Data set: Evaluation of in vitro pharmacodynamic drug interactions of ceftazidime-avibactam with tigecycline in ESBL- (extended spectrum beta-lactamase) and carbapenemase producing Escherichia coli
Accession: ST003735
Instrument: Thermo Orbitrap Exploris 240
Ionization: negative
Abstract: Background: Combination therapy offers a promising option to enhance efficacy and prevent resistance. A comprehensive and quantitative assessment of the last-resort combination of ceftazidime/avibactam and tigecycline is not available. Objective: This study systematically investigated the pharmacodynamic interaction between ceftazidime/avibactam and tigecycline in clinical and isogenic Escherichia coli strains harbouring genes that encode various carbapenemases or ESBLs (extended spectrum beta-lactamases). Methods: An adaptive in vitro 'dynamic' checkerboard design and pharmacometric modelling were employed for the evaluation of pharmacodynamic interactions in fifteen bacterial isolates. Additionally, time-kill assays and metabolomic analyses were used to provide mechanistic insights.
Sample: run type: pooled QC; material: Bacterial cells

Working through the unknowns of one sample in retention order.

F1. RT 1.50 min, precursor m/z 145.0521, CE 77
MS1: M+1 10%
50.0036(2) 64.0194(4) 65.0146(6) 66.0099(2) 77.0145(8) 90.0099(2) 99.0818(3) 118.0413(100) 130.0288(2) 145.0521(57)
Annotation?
Ion C7H5N4-, likely [M-H]- of C7H6N4; structure open. This scan alone may not settle the call. Confidence 0.92.
Annotated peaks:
  64.0194 C4H2N- (C3H3N3 lost)
  65.0146 C3HN2- (C4H4N2 lost)
  77.0145 C4HN2- (C3H4N2 lost)
  118.0413 C6H4N3- (HCN lost)
  145.0521 C7H5N4- precursor
Structure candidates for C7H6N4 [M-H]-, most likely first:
  2-[2-(cyanomethyl)-1H-imidazol-5-yl]acetonitrile, N#CCc1cnc(CC#N)[nH]1, p=0.10
  something else, p=0.90

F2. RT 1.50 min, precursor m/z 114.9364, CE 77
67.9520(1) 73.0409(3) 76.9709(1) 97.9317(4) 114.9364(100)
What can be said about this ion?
Likely inorganic or metal-containing ion. Confidence 0.65.

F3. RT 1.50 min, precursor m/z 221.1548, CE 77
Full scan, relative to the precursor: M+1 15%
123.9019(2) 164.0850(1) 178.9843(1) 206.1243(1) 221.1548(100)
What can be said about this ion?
The ion is C14H21O2-. May be an in-source fragment.

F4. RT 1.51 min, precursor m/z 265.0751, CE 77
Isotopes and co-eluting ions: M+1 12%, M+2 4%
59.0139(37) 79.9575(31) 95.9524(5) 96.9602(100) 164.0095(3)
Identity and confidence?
Best ion formula, uncertain: C10H17O6S-. Confidence 0.72.
Annotated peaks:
  59.0139 C2H3O2-
  96.9602 HO4S- (C10H16O2 lost)

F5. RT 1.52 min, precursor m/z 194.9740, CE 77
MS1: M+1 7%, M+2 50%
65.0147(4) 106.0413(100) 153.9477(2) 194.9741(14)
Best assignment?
Likely inorganic or metal-containing ion. This scan alone may not settle the call. Confidence 0.78.

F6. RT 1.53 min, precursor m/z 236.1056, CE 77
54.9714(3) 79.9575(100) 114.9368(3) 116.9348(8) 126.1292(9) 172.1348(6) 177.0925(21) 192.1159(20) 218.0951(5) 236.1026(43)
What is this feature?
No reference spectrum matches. No confident formula. The spectrum may be mixed.

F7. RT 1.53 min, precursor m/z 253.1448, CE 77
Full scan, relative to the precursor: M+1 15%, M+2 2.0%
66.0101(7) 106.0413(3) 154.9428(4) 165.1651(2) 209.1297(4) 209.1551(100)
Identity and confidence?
Likely C=C1C(=O)OC(CCCCCCCC)C1C(=O)O (C14H22O4, [M-H]-). This scan alone may not settle the call. Confidence 0.76.
Annotated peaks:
  209.1551 C13H21O2- (CO2 lost)
Structure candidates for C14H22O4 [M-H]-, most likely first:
  C=C1C(=O)OC(CCCCCCCC)C1C(=O)O, p=0.76
  something else, p=0.24

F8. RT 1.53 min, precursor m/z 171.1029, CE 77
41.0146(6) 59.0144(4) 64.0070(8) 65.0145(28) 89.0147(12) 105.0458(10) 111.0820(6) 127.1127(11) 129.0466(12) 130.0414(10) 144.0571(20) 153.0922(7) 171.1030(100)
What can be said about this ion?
Best ion formula, uncertain: C9H15O3-. The spectrum may be mixed.

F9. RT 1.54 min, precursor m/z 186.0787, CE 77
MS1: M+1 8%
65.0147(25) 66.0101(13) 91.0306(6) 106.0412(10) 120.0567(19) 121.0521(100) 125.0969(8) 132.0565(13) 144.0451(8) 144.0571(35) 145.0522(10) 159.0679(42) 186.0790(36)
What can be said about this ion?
The ion is C9H8N5-. This scan alone may not settle the call. Confidence 0.97.
Annotated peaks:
  65.0147 C3HN2- (C6H7N3 lost)
  91.0306 C5H3N2- (C4H5N3 lost)
  106.0412 C5H4N3- (C4H4N2 lost)
  120.0567 C6H6N3- (C3H2N2 lost)
  121.0521 C5H5N4- (C4H3N lost)
  132.0565 C7H6N3- (C2H2N2 lost)
  144.0571 C8H6N3- (CH2N2 lost)
  145.0522 C7H5N4- (C2H3N lost)
  159.0679 C8H7N4- (HCN lost)
  186.0790 C9H8N5- precursor

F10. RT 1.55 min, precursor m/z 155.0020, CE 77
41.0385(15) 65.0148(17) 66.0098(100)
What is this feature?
Best ion formula, uncertain: C3H7O5S-. This scan alone may not settle the call.

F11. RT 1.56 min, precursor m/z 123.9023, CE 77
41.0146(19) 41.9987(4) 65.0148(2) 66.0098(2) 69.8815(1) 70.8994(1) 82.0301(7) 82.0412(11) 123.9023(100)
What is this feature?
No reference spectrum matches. No confident formula.

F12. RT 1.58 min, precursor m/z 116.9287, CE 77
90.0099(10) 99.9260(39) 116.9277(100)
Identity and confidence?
Likely inorganic or metal-containing ion. Confidence 0.65.

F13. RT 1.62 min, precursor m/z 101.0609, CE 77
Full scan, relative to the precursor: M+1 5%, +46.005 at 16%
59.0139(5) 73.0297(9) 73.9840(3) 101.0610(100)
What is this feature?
Ion C5H9O2-, likely [M-H]- of C5H10O2; structure open. Confidence 0.88.
Annotated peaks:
  59.0139 C2H3O2- (C3H6 lost)
  73.0297 C3H5O2- (C2H4 lost)
  101.0610 C5H9O2- precursor
Structure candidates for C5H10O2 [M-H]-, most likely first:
  2-methylcyclobutane-1,1-diol, CC1CCC1(O)O, p=0.26
  Ethyl propionate, CCOC(=O)CC, p=0.10
  Butyl formate, CCCCOC=O, p=0.04
  something else, p=0.60

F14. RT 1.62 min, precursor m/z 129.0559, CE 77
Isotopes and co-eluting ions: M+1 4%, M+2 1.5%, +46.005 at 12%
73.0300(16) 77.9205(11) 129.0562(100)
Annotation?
The ion is C6H9O3-. This scan alone may not settle the call. Confidence 0.98.
Annotated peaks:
  73.0300 C3H5O2- (C3H4O lost)
  129.0562 C6H9O3- precursor
Structure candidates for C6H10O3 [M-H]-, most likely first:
  Propionic anhydride, CCC(=O)OC(=O)CC, p=0.15
  3-oxopropyl propanoate, CCC(=O)OCCC=O, p=0.03
  something else, p=0.82

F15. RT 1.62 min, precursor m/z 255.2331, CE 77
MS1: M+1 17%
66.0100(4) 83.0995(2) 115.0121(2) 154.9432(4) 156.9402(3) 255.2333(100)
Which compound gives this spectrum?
The ion is C16H31O2-. May be an in-source fragment.

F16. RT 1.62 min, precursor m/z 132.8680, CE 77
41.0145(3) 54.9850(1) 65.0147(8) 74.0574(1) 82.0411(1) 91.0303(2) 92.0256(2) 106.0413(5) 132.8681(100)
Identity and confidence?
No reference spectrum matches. No confident formula.

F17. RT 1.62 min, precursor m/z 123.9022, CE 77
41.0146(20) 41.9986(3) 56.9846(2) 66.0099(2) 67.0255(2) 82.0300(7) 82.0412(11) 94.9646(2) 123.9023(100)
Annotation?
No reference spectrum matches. No confident formula.

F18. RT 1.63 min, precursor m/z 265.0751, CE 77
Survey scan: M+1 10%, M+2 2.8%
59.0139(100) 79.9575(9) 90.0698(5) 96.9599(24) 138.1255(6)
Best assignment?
Ion C10H17O6S-, likely [M-H]- of C10H18O6S; structure open. This scan alone may not settle the call. Confidence 0.72.
Annotated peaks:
  59.0139 C2H3O2-
  96.9599 HO4S- (C10H16O2 lost)

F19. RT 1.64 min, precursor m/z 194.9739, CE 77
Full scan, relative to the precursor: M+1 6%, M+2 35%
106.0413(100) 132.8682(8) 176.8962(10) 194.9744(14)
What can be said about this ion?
Likely inorganic or metal-containing ion. This scan alone may not settle the call. Confidence 0.78.

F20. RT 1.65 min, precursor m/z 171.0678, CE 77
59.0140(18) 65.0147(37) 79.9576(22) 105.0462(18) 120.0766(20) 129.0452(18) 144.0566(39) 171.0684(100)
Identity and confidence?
Ion C9H7N4-, likely [M-H]- of C9H8N4; structure open. Confidence 0.89. The spectrum may be mixed.
Annotated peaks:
  65.0147 C3HN2- (C6H6N2 lost)
  105.0462 C6H5N2- (C3H2N2 lost)
  129.0452 C8H5N2- (CH2N2 lost)
  144.0566 C8H6N3- (HCN lost)
  171.0684 C9H7N4- precursor
Structure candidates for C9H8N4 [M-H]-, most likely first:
  2,2-dimethylpropane-1,1,3,3-tetracarbonitrile, CC(C)(C(C#N)C#N)C(C#N)C#N, p=0.14
  2-ethylpropane-1,1,3,3-tetracarbonitrile, CCC(C(C#N)C#N)C(C#N)C#N, p=0.14
  something else, p=0.72

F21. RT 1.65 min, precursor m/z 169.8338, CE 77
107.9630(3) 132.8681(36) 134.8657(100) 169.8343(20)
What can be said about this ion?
Likely inorganic or metal-containing ion. This scan alone may not settle the call. Confidence 0.78.

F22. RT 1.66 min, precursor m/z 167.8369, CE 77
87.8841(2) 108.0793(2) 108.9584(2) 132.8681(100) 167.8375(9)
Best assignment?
Likely inorganic or metal-containing ion. Confidence 0.65.

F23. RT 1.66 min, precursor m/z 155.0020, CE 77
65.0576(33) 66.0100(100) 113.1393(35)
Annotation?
Best ion formula, uncertain: C3H7O5S-. This scan alone may not settle the call. Much of the strong signal is not assigned to this ion.

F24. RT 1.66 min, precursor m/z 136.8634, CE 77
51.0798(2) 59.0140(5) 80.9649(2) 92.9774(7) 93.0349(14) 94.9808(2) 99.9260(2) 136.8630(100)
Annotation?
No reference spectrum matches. No confident formula.

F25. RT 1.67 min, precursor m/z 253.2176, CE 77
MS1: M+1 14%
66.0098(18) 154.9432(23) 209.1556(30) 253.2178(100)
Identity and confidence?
The ion is C16H29O2-. May be an in-source fragment.

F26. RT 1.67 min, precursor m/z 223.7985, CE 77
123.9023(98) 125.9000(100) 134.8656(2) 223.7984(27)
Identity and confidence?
Likely inorganic or metal-containing ion. This scan alone may not settle the call. Confidence 0.78.

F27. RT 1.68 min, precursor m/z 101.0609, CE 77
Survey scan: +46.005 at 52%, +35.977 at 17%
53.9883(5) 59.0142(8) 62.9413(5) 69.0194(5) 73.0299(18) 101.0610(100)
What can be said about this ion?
Ion C5H9O2-, likely [M-H]- of C5H10O2; structure open. Confidence 0.88.
Annotated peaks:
  59.0142 C2H3O2- (C3H6 lost)
  73.0299 C3H5O2- (C2H4 lost)
  101.0610 C5H9O2- precursor
Structure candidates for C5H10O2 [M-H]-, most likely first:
  2-methylcyclobutane-1,1-diol, CC1CCC1(O)O, p=0.26
  Ethyl propionate, CCOC(=O)CC, p=0.10
  something else, p=0.64

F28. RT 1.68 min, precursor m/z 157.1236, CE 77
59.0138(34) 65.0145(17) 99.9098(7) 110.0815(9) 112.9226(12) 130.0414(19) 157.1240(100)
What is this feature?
Ion C9H17O2-, likely [M-H]- of C9H18O2; structure open. The spectrum may be mixed.

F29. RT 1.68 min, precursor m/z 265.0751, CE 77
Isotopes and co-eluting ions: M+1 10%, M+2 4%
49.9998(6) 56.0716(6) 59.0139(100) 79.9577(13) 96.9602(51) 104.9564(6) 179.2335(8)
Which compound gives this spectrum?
Ion C10H17O6S-, likely [M-H]- of C10H18O6S; structure open. This scan alone may not settle the call. Confidence 0.70.
Annotated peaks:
  59.0139 C2H3O2-
  96.9602 HO4S- (C10H16O2 lost)
